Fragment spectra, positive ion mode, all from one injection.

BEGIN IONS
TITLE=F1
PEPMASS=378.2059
116.072 23 C5H10NO2+
119.050 4 C8H7O+
136.078 100 C8H10NO+
137.080 7
190.124 4
235.147 17
END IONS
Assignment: [M+H]+ of C19H27N3O5; probably Tyr-Val-Pro, CC(C)C(NC(=O)C(N)Cc1ccc(O)cc1)C(=O)N1CCCC1C(=O)O or a near isomer. Likely class: Carboxylic acids and derivatives. Estimated probability 0.79. tR 2.5 min.
Structure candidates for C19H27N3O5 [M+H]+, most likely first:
- Tyr-Val-Pro, CC(C)C(NC(=O)C(N)Cc1ccc(O)cc1)C(=O)N1CCCC1C(=O)O, p=79%
- not listed, p=21%

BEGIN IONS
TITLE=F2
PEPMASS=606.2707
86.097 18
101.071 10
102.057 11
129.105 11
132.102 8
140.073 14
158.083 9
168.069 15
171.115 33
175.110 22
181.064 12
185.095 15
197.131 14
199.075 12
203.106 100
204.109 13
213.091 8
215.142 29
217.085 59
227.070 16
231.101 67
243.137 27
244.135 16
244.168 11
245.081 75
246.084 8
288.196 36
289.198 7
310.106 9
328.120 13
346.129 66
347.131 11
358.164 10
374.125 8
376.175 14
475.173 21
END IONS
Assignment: Fragments with one fitting formula: 102.057 C4H8NO2+, 101.071 C4H9N2O+, 86.097 C5H12N+. Tentative formulas, best first: C34H40NO9+ (93% of fragment height). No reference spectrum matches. tR 2.7 min.

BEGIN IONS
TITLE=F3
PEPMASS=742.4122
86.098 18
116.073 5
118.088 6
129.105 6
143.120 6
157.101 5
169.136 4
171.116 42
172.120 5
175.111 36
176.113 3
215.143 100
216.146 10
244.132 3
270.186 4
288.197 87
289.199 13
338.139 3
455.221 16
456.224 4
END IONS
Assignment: Fragments with one fitting formula: 118.088 C5H12NO2+, 86.098 C5H12N+. No formula scored well. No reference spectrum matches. tR 2.7 min.

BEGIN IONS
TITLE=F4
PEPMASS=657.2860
116.073 3
148.063 4
157.101 17
167.085 5
185.097 29 C13H13O+
186.098 3
215.144 13 C15H19O+
217.086 4
217.123 5
230.117 5
235.097 25
244.133 5
296.127 3
314.141 10
314.177 6
325.193 3
332.152 100
333.154 14
444.254 4
END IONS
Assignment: C29H42N6NaO10+; most likely C29H42N6O10 as [M+Na]+. No structure assigned. Another ion of the same compound would help confirm this. Estimated probability 0.76. tR 2.8 min.

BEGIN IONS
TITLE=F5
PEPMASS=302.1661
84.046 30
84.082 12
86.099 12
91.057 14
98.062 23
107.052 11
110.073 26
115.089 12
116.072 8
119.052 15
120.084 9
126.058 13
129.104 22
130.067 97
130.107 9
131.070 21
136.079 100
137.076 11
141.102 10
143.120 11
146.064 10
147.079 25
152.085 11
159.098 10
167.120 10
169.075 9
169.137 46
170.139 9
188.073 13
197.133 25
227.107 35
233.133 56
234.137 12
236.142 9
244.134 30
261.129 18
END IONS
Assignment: Fragments with one fitting formula: 167.120 C9H15N2O+, 116.072 C5H10NO2+, 84.082 C5H10N+, 84.046 C4H6NO+. No formula scored well. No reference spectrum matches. tR 2.8 min.

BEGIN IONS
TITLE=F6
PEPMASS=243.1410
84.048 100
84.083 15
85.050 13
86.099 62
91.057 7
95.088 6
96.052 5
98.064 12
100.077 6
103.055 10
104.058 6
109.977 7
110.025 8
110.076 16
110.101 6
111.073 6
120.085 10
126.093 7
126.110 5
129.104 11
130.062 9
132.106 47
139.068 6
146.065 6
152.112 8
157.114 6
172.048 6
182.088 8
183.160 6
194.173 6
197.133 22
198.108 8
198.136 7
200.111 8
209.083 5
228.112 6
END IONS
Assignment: No formula scored well. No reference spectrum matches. tR 2.9 min.

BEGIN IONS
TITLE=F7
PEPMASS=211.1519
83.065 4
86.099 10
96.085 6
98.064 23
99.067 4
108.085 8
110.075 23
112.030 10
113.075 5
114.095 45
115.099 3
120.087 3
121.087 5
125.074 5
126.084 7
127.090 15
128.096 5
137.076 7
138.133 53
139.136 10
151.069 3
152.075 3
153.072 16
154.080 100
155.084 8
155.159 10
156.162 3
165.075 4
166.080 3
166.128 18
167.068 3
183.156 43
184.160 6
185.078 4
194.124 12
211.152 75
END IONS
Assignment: Precursor loses NH3 to 194.124, CO to 183.156. No formula scored well. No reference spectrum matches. tR 3.1 min.

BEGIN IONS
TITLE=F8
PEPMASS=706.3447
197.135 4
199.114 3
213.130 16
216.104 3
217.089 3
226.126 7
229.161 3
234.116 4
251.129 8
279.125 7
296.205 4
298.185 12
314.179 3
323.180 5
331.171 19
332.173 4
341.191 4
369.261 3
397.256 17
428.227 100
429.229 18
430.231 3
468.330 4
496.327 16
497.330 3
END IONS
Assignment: Tentative formulas, best first: C33H56NO13S+ (100% of fragment height). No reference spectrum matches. tR 3.2 min.

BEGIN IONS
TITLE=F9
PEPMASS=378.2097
86.099 31
87.058 10
110.074 14
115.053 17 C9H7+
115.091 16
116.074 9
120.082 13
125.074 24
130.053 11
131.086 10 C10H11+
132.106 11
139.091 12
157.065 46 C11H9O+
167.086 100 C13H11+
173.134 14 C13H17+
175.076 33 C11H11O2+
183.154 19
184.112 41 C13H14N+
187.149 8 C14H19+
195.082 28 C14H11O+
201.128 22 C14H17O+
203.071 21 C12H11O3+
211.149 9 C16H19+
212.109 61
213.109 7
229.160 85 C16H21O+
230.164 11
239.146 19
264.144 7 C11H22NO6+
267.142 7 C11H23O7+
270.152 8 C10H24NO7+
300.126 13
308.167 8 C13H26NO7+ (C4H6O lost)
309.152 39 C13H25O8+ (C4H7N lost)
310.152 10
316.158 13
END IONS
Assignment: Best ion formula, uncertain: C17H32NO8+. The call may need more than this one scan. Estimated probability 0.63. tR 3.4 min.

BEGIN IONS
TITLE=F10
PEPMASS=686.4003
112.088 3 C5H10N3+
129.104 1 C6H13N2O+
155.083 4 C7H11N2O2+
157.109 4 C6H13N4O+
169.109 6 C7H13N4O+
183.150 2 C10H19N2O+
197.104 8
197.130 2 C10H17N2O2+
198.107 1
211.145 3 C11H19N2O2+
214.129 1 C8H16N5O2+
215.139 2 C10H19N2O3+
217.134 2 C13H17N2O+
226.118 1
229.155 12 C11H21N2O3+
230.114 2
230.159 1
243.133 2
244.133 1
245.130 2
286.141 1
302.150 2
344.180 2
371.210 1
413.229 5
414.228 1
430.259 2
440.250 2
441.225 3
458.251 1
556.287 3
573.315 8
574.321 2
669.373 11 C33H49N8O7+ (NH3 lost)
670.375 5
686.400 100 C33H52N9O7+ (precursor)
END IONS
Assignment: Tentatively CCC(C)C(NC(=O)C1CCCN1C(=O)C(Cc1ccccc1)NC(=O)C1CCCN1C(=O)CNC(=O)C(N)CCCNC(=N)N)C(=O)O or a related isomer (C33H51N9O7, [M+H]+). Likely class: Polypeptides. Estimated probability 0.63. tR 3.6 min.
Structure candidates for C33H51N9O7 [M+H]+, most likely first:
- CCC(C)C(NC(=O)C1CCCN1C(=O)C(Cc1ccccc1)NC(=O)C1CCCN1C(=O)CNC(=O)C(N)CCCNC(=N)N)C(=O)O, p=63%
- CC(C)CC(NC(=O)C1CCCN1C(=O)C(Cc1ccccc1)NC(=O)C1CCCN1C(=O)CNC(=O)C(N)CCCNC(=N)N)C(=O)O (in silico), p=3%
- not listed, p=34%

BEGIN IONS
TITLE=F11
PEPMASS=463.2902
84.045 8 C4H6NO+
84.082 9 C5H10N+
86.098 17 C5H12N+
101.072 9 C4H9N2O+
102.056 12 C4H8NO2+
110.071 11 C5H8N3+
115.088 17 C5H11N2O+
118.086 9 C5H12NO2+
120.082 20 C8H10N+
126.055 8 C6H8NO2+
129.103 31 C6H13N2O+
169.134 20 C9H17N2O+
183.149 11 C10H19N2O+
195.115 13
197.131 20
198.125 26 C9H16N3O2+
209.093 10 C10H13N2O3+
215.140 9 C10H19N2O3+
217.134 35 C13H17N2O+
226.120 100 C10H16N3O3+
227.120 12 C14H15N2O+
228.171 8 C11H22N3O2+
243.137 12
245.119 39 C15H17O3+
246.122 8
339.203 32
340.204 10
342.182 26
343.187 8
355.161 8
358.211 10 C20H28N3O3+
427.270 9 C24H35N4O3+ (2 H2O lost)
441.250 9
451.217 8
453.282 15
455.266 12
END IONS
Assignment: Best ion formula, uncertain: C24H39N4O5+. The call may need more than this one scan. Estimated probability 0.63. tR 3.7 min.

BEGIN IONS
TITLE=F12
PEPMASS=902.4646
120.081 8 C8H10N+
167.082 4 C8H11N2O2+
184.108 7 C8H14N3O2+
195.077 5 C9H11N2O3+
201.125 7 C9H17N2O3+
212.104 48 C9H14N3O3+
213.107 6
217.133 6 C13H17N2O+
229.156 90 C11H21N2O3+
230.117 4
230.158 9
245.127 5
292.133 4
309.151 6
326.173 4
326.205 4
332.124 9
343.197 8
344.187 4
350.136 25
351.139 4
423.223 7
435.224 12
436.226 4
440.251 100
441.253 24
442.255 3
447.187 3
463.221 11
532.278 4
560.273 8
657.291 3
674.315 12
675.320 6
885.445 3
902.466 31 C42H64N9O13+ (precursor)
END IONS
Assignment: Tentatively CCC(C)C(NC(=O)C1CCCN1C(=O)C(CC(N)=O)NC(=O)C1CCCN1C(=O)C(NC(=O)C(CC(=O)O)NC(=O)C(CO)NC(=O)C(N)Cc1ccccc1)C(C)CC)C(=O)O or a related isomer (C42H63N9O13, [M+H]+). Likely class: Peptidomimetics. Estimated probability 0.51. tR 3.7 min.
Structure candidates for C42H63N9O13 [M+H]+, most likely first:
- CCC(C)C(NC(=O)C1CCCN1C(=O)C(CC(N)=O)NC(=O)C1CCCN1C(=O)C(NC(=O)C(CC(=O)O)NC(=O)C(CO)NC(=O)C(N)Cc1ccccc1)C(C)CC)C(=O)O, p=28%
- not listed, p=72%

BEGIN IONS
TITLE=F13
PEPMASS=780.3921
120.080 4
136.077 3 C8H10NO+
155.081 5
169.135 4 C9H17N2O+
173.094 3
183.149 4
211.146 4
215.139 4
217.134 7 C13H17N2O+
226.118 7
229.155 23
230.115 4
232.129 3
243.134 9
244.130 13
245.130 5
263.141 5
270.146 10
271.151 3
300.157 3
326.207 9
329.181 11
341.180 4
344.179 3
356.219 3
360.195 5
391.198 6
530.298 6
531.298 4
552.280 3
554.318 5
681.324 21
682.326 9
777.398 5
778.395 4
780.393 100 C37H55N7NaO10+ (precursor)
END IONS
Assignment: Best ion formula, uncertain: C37H55N7NaO10+. Another ion of the same compound would help confirm this. Estimated probability 0.66. tR 3.8 min.

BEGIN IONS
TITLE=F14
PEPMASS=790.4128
120.081 10 C8H10N+
127.087 5 C6H11N2O+
136.076 12 C8H10NO+
155.082 14 C7H11N2O2+
183.150 4 C10H19N2O+
217.133 8 C13H17N2O+
229.155 72 C11H21N2O3+
230.157 7
233.129 21 C13H17N2O2+
245.128 12 C14H17N2O2+
252.133 3
261.123 25 C14H17N2O3+
262.126 5
270.144 5
286.176 31
287.178 5
302.151 3
337.222 6
365.217 3
383.229 100
384.231 21
385.232 4
390.181 4
408.191 9
505.245 7
530.296 15
531.300 5
562.265 5
627.351 5
790.412 97 C41H56N7O9+ (precursor)
END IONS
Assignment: [M+H]+ of C41H55N7O9; probably CCC(C)C(NC(=O)C1CCCN1C(=O)CNC(=O)C1CCCN1C(=O)C(Cc1ccccc1)NC(=O)C1CCCN1C(=O)C(N)Cc1ccc(O)cc1)C(=O)O or a near isomer. Estimated probability 0.72. tR 4.0 min.
Structure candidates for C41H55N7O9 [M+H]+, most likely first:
- CCC(C)C(NC(=O)C1CCCN1C(=O)CNC(=O)C1CCCN1C(=O)C(Cc1ccccc1)NC(=O)C1CCCN1C(=O)C(N)Cc1ccc(O)cc1)C(=O)O, p=72%
- not listed, p=28%

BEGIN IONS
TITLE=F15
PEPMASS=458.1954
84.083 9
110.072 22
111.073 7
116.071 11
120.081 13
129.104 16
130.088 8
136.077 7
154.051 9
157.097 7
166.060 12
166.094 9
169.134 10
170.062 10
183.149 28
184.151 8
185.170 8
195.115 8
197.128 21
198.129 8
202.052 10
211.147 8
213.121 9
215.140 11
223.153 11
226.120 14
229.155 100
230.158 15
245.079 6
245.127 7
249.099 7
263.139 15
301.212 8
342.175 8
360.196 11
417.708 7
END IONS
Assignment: Fragments with one fitting formula: 129.104 C6H13N2O+, 116.071 C5H10NO2+, 84.083 C5H10N+. No formula scored well. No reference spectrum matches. tR 4.0 min.

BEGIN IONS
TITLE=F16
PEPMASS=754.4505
110.069 4
116.071 4
155.083 5 C7H11N2O2+
166.088 4
169.133 18 C9H17N2O+
183.149 9 C10H19N2O+
195.114 7 C10H15N2O2+
197.129 31 C10H17N2O2+
198.133 6
200.140 5 C9H18N3O2+
211.145 4 C11H19N2O2+
215.143 6 C15H19O+
217.134 7 C13H17N2O+
226.118 6 C10H16N3O3+
229.155 18 C11H21N2O3+
230.116 5
244.128 8
245.127 5
261.122 4
263.140 24
264.140 5
296.198 40
297.200 9
326.207 5
344.183 4
360.193 100
361.195 26
367.275 4
393.253 5
395.265 13
396.269 5
457.266 7
459.261 5
492.322 5
752.409 4
754.452 11 C39H60N7O8+ (precursor)
END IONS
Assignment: C39H60N7O8+; most likely C39H59N7O8 as [M+H]+. No structure assigned. Likely class: Polypeptides. Estimated probability 0.87. tR 4.0 min.
Structure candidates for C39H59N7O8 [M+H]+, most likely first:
- CC(C)C(N)C(=O)N1CCCC1C(=O)NC(C(=O)NC(C(=O)N1CCCC1C(=O)N1CCCC1C(=O)NC(Cc1ccccc1)C(=O)O)C(C)C)C(C)C (in silico), p=12%
- not listed, p=88%

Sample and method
Source given for the study: environmental samples
MS platform: maXis
Study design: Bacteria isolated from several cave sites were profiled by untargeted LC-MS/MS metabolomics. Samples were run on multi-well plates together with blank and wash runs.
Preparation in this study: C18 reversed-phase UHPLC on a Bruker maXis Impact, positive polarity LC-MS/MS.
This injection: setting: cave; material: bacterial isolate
Title: Cave Bacteria Metabolic Profiling
